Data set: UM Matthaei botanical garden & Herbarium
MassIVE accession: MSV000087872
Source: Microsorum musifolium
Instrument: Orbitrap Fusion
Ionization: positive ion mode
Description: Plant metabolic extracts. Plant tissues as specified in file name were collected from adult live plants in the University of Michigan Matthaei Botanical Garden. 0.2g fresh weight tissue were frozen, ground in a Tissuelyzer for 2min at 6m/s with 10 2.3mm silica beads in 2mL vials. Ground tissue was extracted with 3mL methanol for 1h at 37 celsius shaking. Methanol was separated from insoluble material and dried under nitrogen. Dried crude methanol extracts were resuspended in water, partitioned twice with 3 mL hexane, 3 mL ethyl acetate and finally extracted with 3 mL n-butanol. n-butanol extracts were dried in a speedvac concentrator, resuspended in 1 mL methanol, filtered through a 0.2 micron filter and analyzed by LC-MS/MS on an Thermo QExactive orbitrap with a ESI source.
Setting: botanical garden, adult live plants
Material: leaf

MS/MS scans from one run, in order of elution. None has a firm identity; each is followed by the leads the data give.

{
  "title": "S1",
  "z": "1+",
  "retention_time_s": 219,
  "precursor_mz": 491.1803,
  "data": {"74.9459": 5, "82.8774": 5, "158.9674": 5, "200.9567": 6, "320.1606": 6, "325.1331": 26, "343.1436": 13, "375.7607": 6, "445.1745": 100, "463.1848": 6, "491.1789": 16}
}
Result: Mass differences fit CH2O2 to 445.1745. Ranked ion formulas (unconfirmed): C23H33NaO8P+ (score 0.54, explains 70%). If right, neutral C23H33O8P, [M+Na]+. Under C23H33NaO8P+: assigned ions: 463.1848 C22H33NaO7P+, 445.1745 C22H31NaO6P+, 343.1436 C18H25NaO3P+, 200.9567 C4H3NaO6P+.

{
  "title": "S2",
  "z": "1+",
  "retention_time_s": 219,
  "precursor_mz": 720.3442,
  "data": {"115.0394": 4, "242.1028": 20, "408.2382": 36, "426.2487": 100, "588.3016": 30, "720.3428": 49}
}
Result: Mass differences fit C5H8O4 to 588.3016. Ranked ion formulas (unconfirmed): C33H54NO16+ (score 0.78, explains 86%). Under C33H54NO16+: fragments: 588.3016 C28H46NO12+, 426.2487 C22H36NO7+, 408.2382 C22H34NO6+, 242.1028 C11H16NO5+, 115.0394 C5H7O3+.

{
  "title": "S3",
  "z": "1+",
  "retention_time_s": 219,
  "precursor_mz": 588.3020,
  "data": {"242.1017": [23, "C11H16NO5+"], "380.2435": [4, "C21H34NO5+"], "398.8926": 3, "408.2373": [34, "C22H34NO6+"], "426.2482": [57, "C22H36NO7+"], "588.3014": [100, "C28H46NO12+ precursor"]}
}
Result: Best ion formula, uncertain: C28H46NO12+. (p = 0.66)

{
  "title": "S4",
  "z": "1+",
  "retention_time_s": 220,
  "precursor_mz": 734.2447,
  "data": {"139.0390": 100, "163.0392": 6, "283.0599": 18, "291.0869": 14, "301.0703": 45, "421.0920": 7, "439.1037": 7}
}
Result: Ranked ion formulas (unconfirmed): C38H40NO14+ (score 0.59, explains 86%). Under C38H40NO14+: main product ions: 439.1037 C23H19O9+, 421.0920 C23H17O8+, 301.0703 C16H13O6+, 291.0869 C15H15O6+, 283.0599 C16H11O5+, 163.0392 C9H7O3+, 139.0390 C7H7O3+.

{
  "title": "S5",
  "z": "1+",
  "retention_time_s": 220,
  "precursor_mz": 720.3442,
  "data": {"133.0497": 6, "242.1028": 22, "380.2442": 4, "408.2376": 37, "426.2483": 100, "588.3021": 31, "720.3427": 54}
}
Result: Mass differences fit C5H8O4 to 588.3021. Ranked ion formulas (unconfirmed): C33H54NO16+ (score 0.83, explains 75%). Under C33H54NO16+: fragment formulas: 588.3021 C28H46NO12+, 426.2483 C22H36NO7+, 408.2376 C22H34NO6+, 380.2442 C21H34NO5+, 242.1028 C11H16NO5+, 133.0497 C5H9O4+.

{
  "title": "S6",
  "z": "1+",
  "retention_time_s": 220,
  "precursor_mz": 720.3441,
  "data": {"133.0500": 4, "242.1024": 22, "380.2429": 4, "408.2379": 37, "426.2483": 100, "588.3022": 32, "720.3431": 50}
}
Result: Mass differences fit C5H8O4 to 588.3022. Ranked ion formulas (unconfirmed): C33H54NO16+ (score 0.84, explains 80%). Under C33H54NO16+: fragments: 588.3022 C28H46NO12+, 426.2483 C22H36NO7+, 408.2379 C22H34NO6+, 380.2429 C21H34NO5+, 242.1024 C11H16NO5+, 133.0500 C5H9O4+.

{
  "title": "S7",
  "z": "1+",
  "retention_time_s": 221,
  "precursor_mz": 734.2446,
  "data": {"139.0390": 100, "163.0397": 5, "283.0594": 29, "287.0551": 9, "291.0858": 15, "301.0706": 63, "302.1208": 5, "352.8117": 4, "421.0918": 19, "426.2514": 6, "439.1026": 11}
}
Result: Ranked ion formulas (unconfirmed): C38H40NO14+ (score 0.53, explains 80%). Under C38H40NO14+: peaks explained: 439.1026 C23H19O9+, 421.0918 C23H17O8+, 301.0706 C16H13O6+, 291.0858 C15H15O6+, 287.0551 C15H11O6+, 283.0594 C16H11O5+, 163.0397 C9H7O3+, 139.0390 C7H7O3+.

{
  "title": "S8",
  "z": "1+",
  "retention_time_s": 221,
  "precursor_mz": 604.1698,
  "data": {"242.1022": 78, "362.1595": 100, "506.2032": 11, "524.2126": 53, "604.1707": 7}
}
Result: Mass differences fit SO3 to 524.2126. Ranked ion formulas (unconfirmed): C25H34NO14S+ (score 0.30, explains 86%).

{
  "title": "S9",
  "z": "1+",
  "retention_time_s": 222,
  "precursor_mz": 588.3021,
  "data": {"242.1023": [20, "C11H16NO5+"], "380.2423": [5, "C21H34NO5+"], "408.2378": [32, "C22H34NO6+"], "426.2485": [55, "C22H36NO7+"], "560.3096": 3, "588.3015": [100, "C28H46NO12+ precursor"]}
}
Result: Best ion formula, uncertain: C28H46NO12+. (p = 0.66)

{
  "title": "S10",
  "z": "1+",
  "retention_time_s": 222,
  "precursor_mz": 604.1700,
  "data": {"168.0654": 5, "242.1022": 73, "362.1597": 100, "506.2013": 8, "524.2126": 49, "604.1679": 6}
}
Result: Mass differences fit SO3 to 524.2126. Ranked ion formulas (unconfirmed): C25H34NO14S+ (score 0.39, explains 100%).

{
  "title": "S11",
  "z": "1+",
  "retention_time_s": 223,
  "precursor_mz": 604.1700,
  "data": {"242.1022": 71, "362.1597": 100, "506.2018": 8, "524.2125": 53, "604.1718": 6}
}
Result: Mass differences fit SO3 to 524.2125. Ranked ion formulas (unconfirmed): C25H34NO14S+ (score 0.39, explains 100%).

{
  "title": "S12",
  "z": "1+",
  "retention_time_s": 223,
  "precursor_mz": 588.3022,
  "data": {"242.1019": [24, "C11H16NO5+"], "380.2442": [5, "C21H34NO5+"], "408.2382": [34, "C22H34NO6+"], "426.2482": [64, "C22H36NO7+"], "588.3014": [100, "C28H46NO12+ precursor"]}
}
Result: Best ion formula, uncertain: C28H46NO12+. (p = 0.66)

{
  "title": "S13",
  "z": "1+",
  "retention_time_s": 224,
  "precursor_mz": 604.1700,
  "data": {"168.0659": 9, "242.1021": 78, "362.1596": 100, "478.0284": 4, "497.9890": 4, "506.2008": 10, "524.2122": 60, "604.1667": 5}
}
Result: Mass differences fit SO3 to 524.2122. Ranked ion formulas (unconfirmed): C25H34NO14S+ (score 0.83, explains 86%). If right, neutral C25H30O14S, [M+NH4]+. Under C25H34NO14S+: fragment formulas: 524.2122 C25H34NO11+, 506.2008 C25H32NO10+, 478.0284 C16H16NO14S+, 362.1596 C19H24NO6+, 242.1021 C11H16NO5+, 168.0659 C8H10NO3+.

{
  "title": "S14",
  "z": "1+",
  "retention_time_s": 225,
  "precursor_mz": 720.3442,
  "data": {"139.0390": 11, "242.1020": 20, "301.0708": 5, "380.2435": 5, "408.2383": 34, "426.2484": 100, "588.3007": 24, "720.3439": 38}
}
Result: Mass differences fit C5H8O4 to 588.3007. Ranked ion formulas (unconfirmed): C33H54NO16+ (score 0.73, explains 86%). Under C33H54NO16+: peaks explained: 588.3007 C28H46NO12+, 426.2484 C22H36NO7+, 408.2383 C22H34NO6+, 380.2435 C21H34NO5+, 301.0708 C16H13O6+, 242.1020 C11H16NO5+, 139.0390 C7H7O3+.

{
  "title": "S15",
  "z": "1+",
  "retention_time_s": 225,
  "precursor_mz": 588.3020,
  "data": {"242.1024": [22, "C11H16NO5+"], "380.2436": [4, "C21H34NO5+"], "398.2557": 3, "408.2377": [31, "C22H34NO6+"], "426.2486": [58, "C22H36NO7+"], "588.3015": [100, "C28H46NO12+ precursor"]}
}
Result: Best ion formula, uncertain: C28H46NO12+. (p = 0.66)
